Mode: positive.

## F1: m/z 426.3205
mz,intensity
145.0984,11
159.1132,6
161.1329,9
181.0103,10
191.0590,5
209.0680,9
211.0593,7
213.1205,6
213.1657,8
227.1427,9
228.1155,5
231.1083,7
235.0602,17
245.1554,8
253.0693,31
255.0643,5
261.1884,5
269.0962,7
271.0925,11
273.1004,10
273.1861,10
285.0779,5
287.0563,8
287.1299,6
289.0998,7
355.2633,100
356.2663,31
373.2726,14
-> [M+NH4]+ of C24H40O5; probably cholic acid, CC(CCC(=O)O)C1CCC2C3C(O)CC4CC(O)CCC4(C)C3CC(O)C12C or a near isomer. Much of the strong signal is not assigned to this ion. Retention 0.5 min.

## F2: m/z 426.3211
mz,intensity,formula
145.1000,6,
147.1167,6,
159.1148,3,
181.1213,3,
185.1294,3,
187.1510,4,
199.1485,7,C15H19+
211.1471,3,
213.1630,6,C16H21+
227.1437,4,
227.1795,5,C17H23+
228.1816,2,
241.1948,3,
245.1520,10,
247.1675,5,
254.2016,3,
255.2101,3,
259.1693,3,
261.1828,6,
273.1844,2,
319.2438,6,
337.2552,4,
338.2574,3,
355.2636,100,C24H35O2+ (loss of H9NO3)
356.2660,33,
357.2687,3,
373.2762,9,
374.2749,3,
-> [M+NH4]+ of C24H40O5; probably cholic acid, CC(CCC(=O)O)C1CCC2C3C(O)CC4CC(O)CCC4(C)C3CC(O)C12C or a near isomer. Class: Steroids and steroid derivatives. This scan alone may not settle the call. Retention 1.0 min.
Chance of each structure for C24H40O5 [M+NH4]+: cholic acid, CC(CCC(=O)O)C1CCC2C3C(O)CC4CC(O)CCC4(C)C3CC(O)C12C: 0.19; 1beta,3alpha,7alpha-Trihydroxy-5beta-cholan-24-oic Acid, CC(CCC(=O)O)C1CCC2C3C(O)CC4CC(O)CC(O)C4(C)C3CCC12C: 0.05; CC(CCC(=O)O)C1CC(O)C2C3CCC4CC(O)CCC4(C)C3C(O)CC12C: 0.05; avicholic acid, CC(CCC(=O)O)C1C(O)CC2C3C(O)CC4CC(O)CCC4(C)C3CCC21C: 0.04; none of these: 0.67

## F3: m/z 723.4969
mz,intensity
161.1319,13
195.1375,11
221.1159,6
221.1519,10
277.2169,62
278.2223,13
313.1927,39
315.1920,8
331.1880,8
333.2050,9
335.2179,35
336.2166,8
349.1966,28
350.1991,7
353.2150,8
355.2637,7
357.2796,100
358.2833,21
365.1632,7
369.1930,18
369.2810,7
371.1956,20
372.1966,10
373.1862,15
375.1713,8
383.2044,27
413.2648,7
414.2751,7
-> No confident match or formula. Retention 1.3 min.

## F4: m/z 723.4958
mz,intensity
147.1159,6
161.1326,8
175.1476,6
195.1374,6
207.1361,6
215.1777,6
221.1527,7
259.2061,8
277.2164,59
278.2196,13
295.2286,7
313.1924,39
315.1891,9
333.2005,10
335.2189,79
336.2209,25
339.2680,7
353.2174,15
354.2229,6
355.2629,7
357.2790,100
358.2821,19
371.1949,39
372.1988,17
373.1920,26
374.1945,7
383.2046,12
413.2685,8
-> No confident match or formula. Retention 1.4 min.

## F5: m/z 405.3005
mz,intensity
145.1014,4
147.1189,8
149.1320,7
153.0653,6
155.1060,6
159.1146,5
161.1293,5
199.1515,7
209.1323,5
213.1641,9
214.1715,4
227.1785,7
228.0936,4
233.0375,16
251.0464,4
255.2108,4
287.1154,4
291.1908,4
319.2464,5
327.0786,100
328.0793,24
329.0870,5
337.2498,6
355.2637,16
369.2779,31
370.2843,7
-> Ion formula probably C25H41O4+. Much of the strong signal is not assigned to this ion. Retention 1.6 min.

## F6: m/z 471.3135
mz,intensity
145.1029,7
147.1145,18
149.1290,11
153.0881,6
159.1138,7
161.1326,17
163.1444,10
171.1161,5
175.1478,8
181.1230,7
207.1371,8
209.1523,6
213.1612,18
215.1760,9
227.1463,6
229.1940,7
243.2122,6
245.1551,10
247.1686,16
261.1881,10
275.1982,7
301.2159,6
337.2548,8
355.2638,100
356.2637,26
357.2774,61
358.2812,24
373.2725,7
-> Small ions: 171.1161 C13H15+. Retention 1.6 min.

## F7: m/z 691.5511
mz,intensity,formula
147.1162,9,
149.1314,10,
153.1263,7,
161.1328,12,
171.0996,7,
175.1469,16,
189.1614,9,
193.1556,8,
207.1735,7,C14H23O+
245.2258,25,C18H29+
263.2361,34,C18H31O+
264.2419,13,
277.2152,10,
278.2189,8,
281.2468,21,C18H33O2+
325.1986,12,
331.1899,12,C20H27O4+
347.2148,7,
349.1976,8,
351.2167,11,C20H31O5+
357.2797,100,C24H37O2+
358.2800,23,
363.2112,17,
365.1591,9,
365.2267,18,
367.1577,8,
369.1918,10,C19H29O7+
395.2439,9,C22H35O6+
-> Ion formula probably C42H75O7+. Retention 1.7 min.

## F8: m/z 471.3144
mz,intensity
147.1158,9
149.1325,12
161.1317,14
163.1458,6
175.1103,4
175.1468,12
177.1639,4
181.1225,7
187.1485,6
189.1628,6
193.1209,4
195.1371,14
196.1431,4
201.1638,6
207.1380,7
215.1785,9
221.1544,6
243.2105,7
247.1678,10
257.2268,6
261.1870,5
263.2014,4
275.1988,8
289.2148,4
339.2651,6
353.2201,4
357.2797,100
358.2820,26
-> Unassigned. Retention 1.8 min.

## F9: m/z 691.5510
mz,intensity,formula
147.1145,11,
149.1329,14,
151.1118,11,
155.1055,8,C9H15O2+
163.1470,17,
165.1259,9,
165.1636,9,C12H21+
167.1425,8,C11H19O+
179.1432,10,C12H19O+
179.1785,8,C13H23+
193.1579,9,C13H21O+
195.0997,10,
195.1375,8,C12H19O2+
207.1711,9,
245.2261,39,C18H29+
263.2382,65,
264.2394,17,
275.1957,8,
277.2141,10,
278.2182,9,
281.2454,20,
317.2138,7,
351.2119,8,
357.2784,100,C24H37O2+
358.2840,24,
363.2135,19,
367.2046,10,
369.2769,7,C25H37O2+
-> Ion formula probably C42H75O7+. This scan alone may not settle the call. Retention 1.9 min.

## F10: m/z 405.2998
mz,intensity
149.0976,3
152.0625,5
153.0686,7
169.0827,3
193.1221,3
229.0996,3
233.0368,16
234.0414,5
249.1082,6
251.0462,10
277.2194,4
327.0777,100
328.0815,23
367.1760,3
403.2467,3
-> Ion formula probably C25H41O4+. Another ion of the same compound would help confirm this. Much of the strong signal is not assigned to this ion. Retention 1.9 min.

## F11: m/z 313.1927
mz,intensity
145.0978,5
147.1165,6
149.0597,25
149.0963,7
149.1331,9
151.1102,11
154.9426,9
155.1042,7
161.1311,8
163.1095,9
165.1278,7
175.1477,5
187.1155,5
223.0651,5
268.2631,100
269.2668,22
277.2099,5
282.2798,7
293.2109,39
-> Small ions: 149.0963 C10H13O+. Retention 2.0 min.

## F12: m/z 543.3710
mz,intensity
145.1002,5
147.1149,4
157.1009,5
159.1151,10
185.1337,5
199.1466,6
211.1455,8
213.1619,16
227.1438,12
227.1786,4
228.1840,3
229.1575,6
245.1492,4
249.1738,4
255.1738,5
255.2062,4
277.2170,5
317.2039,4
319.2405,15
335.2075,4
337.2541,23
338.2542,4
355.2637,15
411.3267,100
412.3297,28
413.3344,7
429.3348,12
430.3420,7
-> Precursor loses C5H8O4 to 411.3267. Retention 2.2 min.

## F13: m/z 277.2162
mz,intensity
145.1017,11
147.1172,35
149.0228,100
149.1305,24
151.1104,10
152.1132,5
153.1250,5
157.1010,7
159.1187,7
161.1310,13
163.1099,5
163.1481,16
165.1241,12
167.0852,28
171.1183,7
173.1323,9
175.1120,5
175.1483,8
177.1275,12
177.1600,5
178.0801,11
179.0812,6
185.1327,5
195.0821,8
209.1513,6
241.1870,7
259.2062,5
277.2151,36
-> Ion formula probably C18H29O2+. Much of the strong signal is not assigned to this ion. Retention 2.5 min.

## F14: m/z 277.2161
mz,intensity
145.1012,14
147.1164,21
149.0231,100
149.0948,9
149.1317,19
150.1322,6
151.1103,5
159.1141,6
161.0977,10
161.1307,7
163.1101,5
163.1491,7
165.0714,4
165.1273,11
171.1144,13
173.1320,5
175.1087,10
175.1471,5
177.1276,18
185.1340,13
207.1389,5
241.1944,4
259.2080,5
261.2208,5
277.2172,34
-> Ion formula probably C18H29O2+. Much of the strong signal is not assigned to this ion. Retention 2.5 min.

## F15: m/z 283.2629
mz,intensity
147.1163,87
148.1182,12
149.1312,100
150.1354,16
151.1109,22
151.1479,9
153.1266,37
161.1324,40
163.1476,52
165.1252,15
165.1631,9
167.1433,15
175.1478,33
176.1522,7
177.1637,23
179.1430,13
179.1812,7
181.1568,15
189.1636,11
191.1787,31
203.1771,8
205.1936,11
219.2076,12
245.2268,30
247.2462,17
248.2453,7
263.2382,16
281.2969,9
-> Small ions: 167.1433 C11H19O+, 165.1631 C12H21+, 151.1479 C11H19+. Retention 2.6 min.

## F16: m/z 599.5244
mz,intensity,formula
147.1166,25,
149.1315,34,
151.1115,24,
153.1259,20,
161.1324,26,
163.1476,30,
165.1261,23,
167.1431,24,C11H19O+
175.1480,24,
177.1630,19,C13H21+
179.1417,24,
181.1593,21,C12H21O+
185.1541,18,C11H21O2+
193.1583,15,C13H21O+
195.1725,13,
207.1740,13,C14H23O+
245.2259,68,C18H29+
246.2321,15,
247.2410,66,C18H31+
263.2368,100,C18H31O+
264.2409,15,
265.2529,93,C18H33O+
266.2546,17,
281.2479,35,C18H33O2+
283.2637,87,C18H35O2+
284.2660,17,
317.2078,13,
355.2619,30,
-> Ion formula probably C36H71O6+. Retention 2.6 min.
Chance of each structure for C36H70O6 [M+H]+: 12-hydroxy-2-(12-hydroxyoctadecanoyloxy)octadecanoic acid, CCCCCCC(O)CCCCCCCCCCC(=O)OC(CCCCCCCCCC(O)CCCCCC)C(=O)O: 0.04; CCCCCCC(O)CCCCCCCCCCC(=O)OC(CCCCCC)CCC(O)CCCCCCCC(=O)O (in silico): 0.03; CCCCCCC(CCCCCCCCCCC(=O)O)OC(=O)CCCCCCCCCCC(O)CCCCCCO (in silico): 0.03; none of these: 0.90

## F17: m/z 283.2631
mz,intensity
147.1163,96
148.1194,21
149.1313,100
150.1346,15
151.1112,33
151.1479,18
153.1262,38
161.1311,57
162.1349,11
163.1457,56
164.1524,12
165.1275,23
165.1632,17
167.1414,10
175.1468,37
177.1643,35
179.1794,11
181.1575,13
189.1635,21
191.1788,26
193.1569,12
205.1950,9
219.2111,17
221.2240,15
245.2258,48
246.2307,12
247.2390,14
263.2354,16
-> Likely formula C18H34O2 ([M+H]+, ion C18H35O2+). Retention 2.7 min.

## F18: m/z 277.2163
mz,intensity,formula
145.0997,24,
146.1048,7,
147.1163,78,
148.1190,11,
149.0227,100,
149.1324,43,
150.1363,11,
151.1120,18,
153.1255,9,
157.1003,16,
159.1156,29,
161.1326,44,
163.1107,15,
163.1459,13,
165.1254,13,
171.1163,15,
173.1332,9,
175.1464,23,
177.1270,44,C12H17O+
178.1289,7,
179.1401,8,
185.1322,11,
189.1271,8,C13H17O+ (loss of C5H12O)
203.1445,7,
221.1523,8,C14H21O2+ (loss of C4H8)
231.2095,8,C17H27+ (loss of CH2O2)
259.2093,11,
277.2169,43,
-> Ion formula probably C18H29O2+. Retention 2.8 min.

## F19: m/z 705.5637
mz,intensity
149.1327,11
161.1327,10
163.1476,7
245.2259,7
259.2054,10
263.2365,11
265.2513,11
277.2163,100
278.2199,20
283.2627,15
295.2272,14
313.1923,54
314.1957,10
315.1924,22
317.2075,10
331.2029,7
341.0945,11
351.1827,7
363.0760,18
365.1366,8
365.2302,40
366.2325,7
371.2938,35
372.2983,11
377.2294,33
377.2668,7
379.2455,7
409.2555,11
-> Ranked ion formulas (unconfirmed): C41H78NaO7+, score 0.08. Retention 2.9 min.

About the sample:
MS platform: maXis
This injection: method: LC-MS/MS, maXis Q-ToF, positive mode; run type: standard; material: synthetic acyl ester mixture with fatty acid C18:2
Project: Synthetic mixtures of acyl esters
MassIVE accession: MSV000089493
